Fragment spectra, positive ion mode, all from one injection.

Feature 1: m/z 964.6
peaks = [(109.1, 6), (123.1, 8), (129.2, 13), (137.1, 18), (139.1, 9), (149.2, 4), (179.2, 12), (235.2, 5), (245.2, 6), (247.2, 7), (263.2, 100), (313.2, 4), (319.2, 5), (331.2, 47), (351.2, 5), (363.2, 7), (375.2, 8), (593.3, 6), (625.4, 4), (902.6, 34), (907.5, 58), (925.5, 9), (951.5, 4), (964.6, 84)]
Ion formula probably C48H86NO18+. This ion alone may not settle the call. Eluted at 830 s.

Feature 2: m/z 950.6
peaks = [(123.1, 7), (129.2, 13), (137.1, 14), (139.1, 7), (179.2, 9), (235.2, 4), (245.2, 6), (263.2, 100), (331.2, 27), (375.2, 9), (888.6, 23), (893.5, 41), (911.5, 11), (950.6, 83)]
Ion formula probably C47H84NO18+. This ion alone may not settle the call. Eluted at 739 s.

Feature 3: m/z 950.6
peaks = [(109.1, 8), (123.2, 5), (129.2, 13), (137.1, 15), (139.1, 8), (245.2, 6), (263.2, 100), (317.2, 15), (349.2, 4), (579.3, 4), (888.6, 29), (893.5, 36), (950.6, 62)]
Ion formula probably C47H84NO18+. This ion alone may not settle the call. Eluted at 787 s.

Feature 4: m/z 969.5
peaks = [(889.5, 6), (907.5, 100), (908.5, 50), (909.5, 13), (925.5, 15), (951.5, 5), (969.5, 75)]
[M+Na]+ of C48H82O18; best candidate, uncertain: Antibiotic K 41, COC1CCC(OC2C(C)C(C3CCC(C4CCC(C5(C)OC6(OC(CC7OC(O)(C(O)C(=O)O)C(C)C(OC)C7(C)OC)CC(OC)C6C)C(C)C5OC)O4)O3)OC(C)(O)C2C)OC1C. (p = 0.67). Eluted at 836 s.
Possible structures for C48H82O18 [M+Na]+ (probability): Antibiotic K 41, COC1CCC(OC2C(C)C(C3CCC(C4CCC(C5(C)OC6(OC(CC7OC(O)(C(O)C(=O)O)C(C)C(OC)C7(C)OC)CC(OC)C6C)C(C)C5OC)O4)O3)OC(C)(O)C2C)OC1C: 67%; COC1CCOC(OC2C(C)C(C3CCC(C4CCC(C5(C)OC6(OC(CC7OC(O)(C(O)C(=O)O)C(C)C(OC)C7(C)OC)CC(OC)C6C)C(C)C5OC)O4)O3)OC(C)(O)C2C)C1C: 10%; something else: 23%

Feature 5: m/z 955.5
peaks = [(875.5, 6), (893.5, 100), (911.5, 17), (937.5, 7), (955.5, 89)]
[M+Na]+ of C47H80O18; probably COC1CCC(OC2C(C)C(C3CCC(C4CCC(C5(C)OC6(OC(CC7OC(O)(C(O)C(=O)O)C(C)C(O)C7(C)OC)CC(OC)C6C)C(C)C5OC)O4)O3)OC(C)(O)C2C)OC1C or a near isomer. Likely class: Organooxygen compounds. (p = 0.87). Eluted at 789 s.
Possible structures for C47H80O18 [M+Na]+ (probability): COC1CCC(OC2C(C)C(C3CCC(C4CCC(C5(C)OC6(OC(CC7OC(O)(C(O)C(=O)O)C(C)C(O)C7(C)OC)CC(OC)C6C)C(C)C5OC)O4)O3)OC(C)(O)C2C)OC1C: 26%; COC1CCC(OC2C(C)C(C3CCC(C4CCC(C5(C)OC6(OC(CC7OC(O)(C(O)C(=O)O)C(C)C(OC)C7(C)O)CC(OC)C6C)C(C)C5OC)O4)O3)OC(C)(O)C2C)OC1C: 26%; something else: 48%

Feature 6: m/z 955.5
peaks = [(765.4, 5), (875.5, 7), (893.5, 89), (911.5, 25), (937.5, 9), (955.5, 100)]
[M+Na]+ of C47H80O18; probably COC1CCC(OC2C(C)C(C3CCC(C4CCC(C5(C)OC6(OC(CC7OC(O)(C(O)C(=O)O)C(C)C(O)C7(C)OC)CC(OC)C6C)C(C)C5OC)O4)O3)OC(C)(O)C2C)OC1C or a near isomer. (p = 0.87). Eluted at 740 s.
Possible structures for C47H80O18 [M+Na]+ (probability): COC1CCC(OC2C(C)C(C3CCC(C4CCC(C5(C)OC6(OC(CC7OC(O)(C(O)C(=O)O)C(C)C(O)C7(C)OC)CC(OC)C6C)C(C)C5OC)O4)O3)OC(C)(O)C2C)OC1C: 38%; COC1CCC(OC2C(C)C(C3CCC(C4CCC(C5(C)OC6(OC(CC7OC(O)(C(O)C(=O)O)C(C)C(OC)C7(C)O)CC(OC)C6C)C(C)C5OC)O4)O3)OC(C)(O)C2C)OC1C: 26%; something else: 36%

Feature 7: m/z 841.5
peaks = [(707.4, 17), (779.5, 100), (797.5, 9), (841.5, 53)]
Ion C41H70NaO16+, likely [M+Na]+ of C41H70O16; structure open. (p = 0.78). Eluted at 579 s.
Possible structures for C41H70O16 [M+Na]+ (probability): COC1CC(CC2OC(O)(C(O)C(=O)O)C(C)C(OC)C2(C)OC)OC2(OC(C)(C3CCC(C4CCC(C5OC(C)(O)C(C)C(O)C5C)O4)O3)C(OC)C2C)C1C: 45%; something else: 55%

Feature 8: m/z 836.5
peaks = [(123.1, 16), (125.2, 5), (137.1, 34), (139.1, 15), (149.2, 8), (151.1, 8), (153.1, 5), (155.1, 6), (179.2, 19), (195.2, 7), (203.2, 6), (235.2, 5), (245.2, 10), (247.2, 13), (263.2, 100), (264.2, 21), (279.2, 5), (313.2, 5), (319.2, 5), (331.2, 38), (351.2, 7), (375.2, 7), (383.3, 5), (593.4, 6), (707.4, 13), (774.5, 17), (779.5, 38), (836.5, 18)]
Ion formula probably C41H74NO16+. This ion alone may not settle the call. Eluted at 585 s.

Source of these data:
Organism or sample type: Streptomyces sp.
Medium: SM10
Strain: SCSIO 001680 (strain 63)
Material: culture supernatant and cell pellet extract
Time: 12 days
Method: positive mode LC-MS/MS
Dataset: Streptomyces sp. SCSIO 001680 associated with nudibranch
